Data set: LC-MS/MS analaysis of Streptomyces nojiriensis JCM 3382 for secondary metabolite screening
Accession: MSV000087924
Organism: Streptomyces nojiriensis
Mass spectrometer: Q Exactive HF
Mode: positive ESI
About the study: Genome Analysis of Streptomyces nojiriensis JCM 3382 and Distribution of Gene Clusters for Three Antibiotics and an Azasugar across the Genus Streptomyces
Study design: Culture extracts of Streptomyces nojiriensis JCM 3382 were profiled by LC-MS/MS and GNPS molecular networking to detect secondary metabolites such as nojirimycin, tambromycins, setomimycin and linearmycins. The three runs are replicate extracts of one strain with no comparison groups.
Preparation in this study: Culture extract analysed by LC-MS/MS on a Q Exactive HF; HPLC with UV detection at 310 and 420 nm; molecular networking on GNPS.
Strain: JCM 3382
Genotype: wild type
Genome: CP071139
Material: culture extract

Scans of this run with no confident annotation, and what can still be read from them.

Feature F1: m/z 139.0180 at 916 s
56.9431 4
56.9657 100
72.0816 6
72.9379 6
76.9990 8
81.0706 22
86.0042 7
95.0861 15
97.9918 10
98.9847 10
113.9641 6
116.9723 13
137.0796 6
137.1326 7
No confident match or formula.

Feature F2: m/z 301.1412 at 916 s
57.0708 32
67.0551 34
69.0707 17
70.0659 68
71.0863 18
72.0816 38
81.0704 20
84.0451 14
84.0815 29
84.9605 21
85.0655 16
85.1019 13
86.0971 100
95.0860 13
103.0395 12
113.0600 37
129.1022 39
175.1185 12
By mass alone: 129.1022 C6H13N2O+, 113.0600 C6H9O2+, 103.0395 C4H7O3+, 95.0860 C7H11+, 86.0971 C5H12N+, 85.0655 C5H9O+, 84.0815 C5H10N+, 84.0451 C4H6NO+, 81.0704 C6H9+. Often a marker: 86.0971 (leucine or isoleucine immonium), 84.0815 (lysine or pipecolate immonium); isomers are possible.

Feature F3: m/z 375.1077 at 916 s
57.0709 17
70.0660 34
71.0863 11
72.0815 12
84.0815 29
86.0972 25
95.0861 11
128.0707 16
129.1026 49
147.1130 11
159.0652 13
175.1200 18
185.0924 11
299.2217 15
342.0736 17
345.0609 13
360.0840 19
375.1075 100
By mass alone: 147.1130 C6H15N2O2+, 129.1026 C6H13N2O+, 128.0707 C6H10NO2+, 95.0861 C7H11+, 84.0815 C5H10N+. Often a marker: 84.0815 (lysine or pipecolate immonium); isomers are possible.

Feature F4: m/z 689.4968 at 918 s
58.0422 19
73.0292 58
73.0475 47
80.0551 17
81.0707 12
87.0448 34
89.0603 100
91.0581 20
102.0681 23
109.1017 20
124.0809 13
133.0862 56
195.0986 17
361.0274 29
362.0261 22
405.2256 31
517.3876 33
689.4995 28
Ion formula probably C39H70NaO8+. The call may need more than this one scan. (p = 0.56).
Peak formulas, by exact mass: 73.0292 = C3H5O2+ | 81.0707 = C6H9+ | 87.0448 = C4H7O2+ | 109.1017 = C8H13+ | 405.2256 = C21H34NaO6+ | 517.3876 = C30H54NaO5+ | 689.4995 = C39H70NaO8+ (precursor)

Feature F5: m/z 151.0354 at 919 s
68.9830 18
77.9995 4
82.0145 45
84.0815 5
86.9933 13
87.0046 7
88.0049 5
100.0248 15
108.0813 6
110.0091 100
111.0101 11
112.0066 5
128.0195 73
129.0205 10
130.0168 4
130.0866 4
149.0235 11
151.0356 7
No confident match or formula.

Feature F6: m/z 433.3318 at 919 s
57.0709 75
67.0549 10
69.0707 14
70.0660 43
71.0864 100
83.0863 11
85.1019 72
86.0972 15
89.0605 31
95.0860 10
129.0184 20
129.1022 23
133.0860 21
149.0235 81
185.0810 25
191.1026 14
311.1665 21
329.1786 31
By mass alone: 149.0235 C8H5O3+, 133.0860 C6H13O3+, 129.1022 C6H13N2O+, 129.0184 C5H5O4+, 95.0860 C7H11+. Often a marker: 149.0235 (phthalate), 133.0860 (polyethylene glycol unit); isomers are possible.

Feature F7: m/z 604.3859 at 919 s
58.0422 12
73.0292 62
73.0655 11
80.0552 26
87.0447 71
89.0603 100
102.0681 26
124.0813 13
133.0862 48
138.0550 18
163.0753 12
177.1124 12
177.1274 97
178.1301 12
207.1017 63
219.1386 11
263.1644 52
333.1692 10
Tentatively Cc1cc(CCC(=O)OCCOCCOCCOC(=O)CCc2cc(C)c(O)c(C(C)(C)C)c2)cc(C(C)(C)C)c1O (C34H50O8, [M+NH4]+). (p = 0.51).
Structure candidates for C34H50O8 [M+NH4]+, most likely first: Cc1cc(CCC(=O)OCCOCCOCCOC(=O)CCc2cc(C)c(O)c(C(C)(C)C)c2)cc(C(C)(C)C)c1O: 51% | Cc1cc(O)c(C(C)(C)C)cc1CCC(=O)OCCOCCOCCOC(=O)CCc1cc(C(C)(C)C)c(O)cc1C: 8% | CCCCc1cc(CCC(=O)OCCOCCOCCOC(=O)CCc2cc(C)c(O)c(CCCC)c2)cc(C)c1O: 4% | Cc1cc(CCC(=O)OCCOCCOCCOC(=O)CCc2cc(C)c(O)c(CC(C)C)c2)cc(CC(C)C)c1O: 4% | Cc1c(CCC(=O)OCCOCCOCCOC(=O)CCc2ccc(O)c(C(C)(C)C)c2C)ccc(O)c1C(C)(C)C: 3% | not listed: 30%
Peak formulas, by exact mass: 73.0292 = C3H5O2+ | 73.0655 = C4H9O+ | 87.0447 = C4H7O2+ | 163.0753 = C10H11O2+ | 177.1274 = C12H17O+ | 207.1017 = C12H15O3+ | 219.1386 = C14H19O2+ | 263.1644 = C16H23O3+

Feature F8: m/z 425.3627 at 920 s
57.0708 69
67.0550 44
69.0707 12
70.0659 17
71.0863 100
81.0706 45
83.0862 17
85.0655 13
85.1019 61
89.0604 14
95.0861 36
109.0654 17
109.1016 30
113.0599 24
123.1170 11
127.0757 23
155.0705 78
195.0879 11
By mass alone: 155.0705 C8H11O3+, 127.0757 C7H11O2+, 123.1170 C9H15+, 113.0599 C6H9O2+, 109.1016 C8H13+, 109.0654 C7H9O+, 95.0861 C7H11+, 89.0604 C4H9O2+, 85.1019 C6H13+, 85.0655 C5H9O+, 83.0862 C6H11+.

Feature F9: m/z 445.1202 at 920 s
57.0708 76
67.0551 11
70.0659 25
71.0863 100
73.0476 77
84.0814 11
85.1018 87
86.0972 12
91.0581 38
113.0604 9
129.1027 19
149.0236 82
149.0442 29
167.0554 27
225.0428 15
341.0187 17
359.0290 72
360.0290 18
By mass alone: 129.1027 C6H13N2O+, 113.0604 C6H9O2+, 85.1018 C6H13+, 84.0814 C5H10N+.

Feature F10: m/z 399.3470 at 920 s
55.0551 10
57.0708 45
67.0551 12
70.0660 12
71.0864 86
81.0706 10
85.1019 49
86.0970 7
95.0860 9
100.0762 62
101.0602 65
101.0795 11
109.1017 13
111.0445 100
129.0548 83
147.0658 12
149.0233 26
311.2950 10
By mass alone: 149.0233 C8H5O3+, 147.0658 C6H11O4+, 129.0548 C6H9O3+, 111.0445 C6H7O2+, 109.1017 C8H13+, 101.0602 C5H9O2+, 100.0762 C5H10NO+, 95.0860 C7H11+, 86.0970 C5H12N+, 85.1019 C6H13+. Often a marker: 149.0233 (phthalate); isomers are possible.

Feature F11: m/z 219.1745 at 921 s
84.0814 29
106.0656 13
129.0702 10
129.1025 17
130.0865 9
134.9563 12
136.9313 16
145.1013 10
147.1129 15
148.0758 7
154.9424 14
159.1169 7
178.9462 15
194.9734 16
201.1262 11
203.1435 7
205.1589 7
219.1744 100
By mass alone: 159.1169 C12H15+, 145.1013 C11H13+.

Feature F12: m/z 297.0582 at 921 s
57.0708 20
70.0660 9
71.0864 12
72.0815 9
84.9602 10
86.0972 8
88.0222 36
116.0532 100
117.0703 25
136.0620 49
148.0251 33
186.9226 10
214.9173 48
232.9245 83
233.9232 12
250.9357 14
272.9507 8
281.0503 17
By mass alone: 136.0620 C5H6N5+, 117.0703 C9H9+. Often a marker: 136.0620 (protonated adenine); isomers are possible.

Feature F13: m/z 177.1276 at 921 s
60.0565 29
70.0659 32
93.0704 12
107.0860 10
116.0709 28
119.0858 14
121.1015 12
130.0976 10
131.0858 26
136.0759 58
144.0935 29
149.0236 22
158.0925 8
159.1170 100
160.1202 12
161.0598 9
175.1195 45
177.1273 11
Losses from the precursor: H2O to 159.1170, C2H6O to 131.0858. By mass alone: 159.1170 C12H15+, 131.0858 C10H11+, 121.1015 C9H13+, 119.0858 C9H11+, 107.0860 C8H11+, 93.0704 C7H9+.

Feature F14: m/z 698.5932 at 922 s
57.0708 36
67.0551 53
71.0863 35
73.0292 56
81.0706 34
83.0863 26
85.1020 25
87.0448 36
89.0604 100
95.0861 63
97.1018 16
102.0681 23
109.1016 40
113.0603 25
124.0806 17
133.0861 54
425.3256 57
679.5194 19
By mass alone: 133.0861 C6H13O3+, 113.0603 C6H9O2+, 109.1016 C8H13+, 97.1018 C7H13+, 95.0861 C7H11+, 89.0604 C4H9O2+. Often a marker: 133.0861 (polyethylene glycol unit), 89.0604 (polyethylene glycol unit); isomers are possible.

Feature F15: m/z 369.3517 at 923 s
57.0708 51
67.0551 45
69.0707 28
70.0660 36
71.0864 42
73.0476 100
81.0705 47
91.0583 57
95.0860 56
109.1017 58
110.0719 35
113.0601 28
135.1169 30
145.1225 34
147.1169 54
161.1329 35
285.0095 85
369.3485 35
By mass alone: 161.1329 C12H17+, 147.1169 C11H15+, 145.1225 C8H17O2+, 135.1169 C10H15+, 113.0601 C6H9O2+, 110.0719 C5H8N3+, 109.1017 C8H13+, 95.0860 C7H11+, 81.0705 C6H9+. Often a marker: 110.0719 (histidine immonium); isomers are possible.

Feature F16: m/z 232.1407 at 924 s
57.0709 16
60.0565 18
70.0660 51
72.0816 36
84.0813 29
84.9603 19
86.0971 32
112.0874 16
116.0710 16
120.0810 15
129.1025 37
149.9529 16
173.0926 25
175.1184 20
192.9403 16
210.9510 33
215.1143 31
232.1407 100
Ion C8H18N5O3+, likely [M+H]+ of C8H17N5O3; structure open. (p = 0.75).
Structure candidates for C8H17N5O3 [M+H]+, most likely first: Gly-Arg, N=C(N)NCCCC(NC(=O)CN)C(=O)O: 38% | Arginylglycine, N=C(N)NCCCC(N)C(=O)NCC(=O)O: 16% | not listed: 46%
Peak formulas, by exact mass: 57.0709 = C4H9+ | 70.0660 = C4H8N+ | 72.0816 = C4H10N+ | 84.0813 = C5H10N+ | 86.0971 = C5H12N+ | 112.0874 = C5H10N3+ | 116.0710 = C5H10NO2+ | 129.1025 = C6H13N2O+ | 173.0926 = C7H13N2O3+ (CH5N3 lost) | 215.1143 = C8H15N4O3+ (NH3 lost) | 232.1407 = C8H18N5O3+ (precursor)

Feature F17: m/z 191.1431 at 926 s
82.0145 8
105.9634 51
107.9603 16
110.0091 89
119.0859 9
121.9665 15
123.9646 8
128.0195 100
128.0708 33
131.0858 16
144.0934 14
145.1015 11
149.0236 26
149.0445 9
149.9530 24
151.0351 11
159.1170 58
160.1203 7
Ion formula C13H19O+; adduct and structure open. This scan alone may not settle the call. Much of the strong signal is not assigned to this ion.

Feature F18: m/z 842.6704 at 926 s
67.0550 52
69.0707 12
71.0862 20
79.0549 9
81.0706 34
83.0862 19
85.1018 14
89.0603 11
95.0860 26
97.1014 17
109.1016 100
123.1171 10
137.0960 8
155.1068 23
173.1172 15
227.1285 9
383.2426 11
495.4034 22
By mass alone: 173.1172 C9H17O3+, 155.1068 C9H15O2+, 137.0960 C9H13O+, 123.1171 C9H15+, 109.1016 C8H13+, 97.1014 C7H13+, 95.0860 C7H11+, 89.0603 C4H9O2+, 85.1018 C6H13+, 83.0862 C6H11+.

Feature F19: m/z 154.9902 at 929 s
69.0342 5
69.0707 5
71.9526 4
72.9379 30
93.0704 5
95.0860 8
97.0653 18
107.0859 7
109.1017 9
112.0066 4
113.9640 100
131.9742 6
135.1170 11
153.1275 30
Probably not a sample metabolite as such: iron adduct ion, FeC4H7N2O+. (p = 0.95)

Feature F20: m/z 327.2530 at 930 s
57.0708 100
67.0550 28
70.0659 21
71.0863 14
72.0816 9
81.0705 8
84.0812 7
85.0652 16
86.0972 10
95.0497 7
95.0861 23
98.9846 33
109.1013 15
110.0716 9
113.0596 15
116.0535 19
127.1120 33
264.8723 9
By mass alone: 127.1120 C8H15O+, 113.0596 C6H9O2+, 110.0716 C5H8N3+, 109.1013 C8H13+, 95.0861 C7H11+, 95.0497 C6H7O+, 85.0652 C5H9O+, 84.0812 C5H10N+, 81.0705 C6H9+.

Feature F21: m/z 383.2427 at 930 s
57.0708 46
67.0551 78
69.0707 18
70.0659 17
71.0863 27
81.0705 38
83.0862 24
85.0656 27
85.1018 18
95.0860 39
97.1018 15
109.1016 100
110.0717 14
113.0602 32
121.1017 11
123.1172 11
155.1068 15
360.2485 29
By mass alone: 155.1068 C9H15O2+, 123.1172 C9H15+, 121.1017 C9H13+, 113.0602 C6H9O2+, 110.0717 C5H8N3+, 109.1016 C8H13+, 97.1018 C7H13+, 95.0860 C7H11+, 85.1018 C6H13+, 81.0705 C6H9+.

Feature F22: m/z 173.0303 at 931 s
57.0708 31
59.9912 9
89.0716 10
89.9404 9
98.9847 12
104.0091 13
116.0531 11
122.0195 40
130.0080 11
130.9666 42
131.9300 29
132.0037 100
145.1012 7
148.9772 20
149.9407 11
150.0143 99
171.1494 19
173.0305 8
Unassigned.

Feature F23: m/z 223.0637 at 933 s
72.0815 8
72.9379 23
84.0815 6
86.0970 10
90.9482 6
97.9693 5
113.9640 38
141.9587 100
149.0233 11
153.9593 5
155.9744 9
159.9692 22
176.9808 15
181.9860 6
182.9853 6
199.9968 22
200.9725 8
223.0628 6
By mass alone: 84.0815 C5H10N+.

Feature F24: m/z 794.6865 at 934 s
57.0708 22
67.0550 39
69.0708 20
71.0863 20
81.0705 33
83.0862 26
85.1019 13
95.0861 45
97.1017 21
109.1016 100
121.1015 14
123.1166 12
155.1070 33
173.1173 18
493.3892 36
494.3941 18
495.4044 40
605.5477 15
Ion formula probably C48H92NO7+.
Peak formulas, by exact mass: 57.0708 = C4H9+ | 67.0550 = C5H7+ | 69.0708 = C5H9+ | 71.0863 = C5H11+ | 81.0705 = C6H9+ | 83.0862 = C6H11+ | 85.1019 = C6H13+ | 95.0861 = C7H11+ | 97.1017 = C7H13+ | 109.1016 = C8H13+ | 121.1015 = C9H13+ | 123.1166 = C9H15+ | 155.1070 = C9H15O2+ | 173.1173 = C9H17O3+ | 493.3892 = C30H53O5+ | 495.4044 = C30H55O5+

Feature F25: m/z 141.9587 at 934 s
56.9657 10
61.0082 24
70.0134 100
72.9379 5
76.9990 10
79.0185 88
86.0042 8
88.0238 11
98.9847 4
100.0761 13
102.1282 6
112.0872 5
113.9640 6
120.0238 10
No confident match or formula.
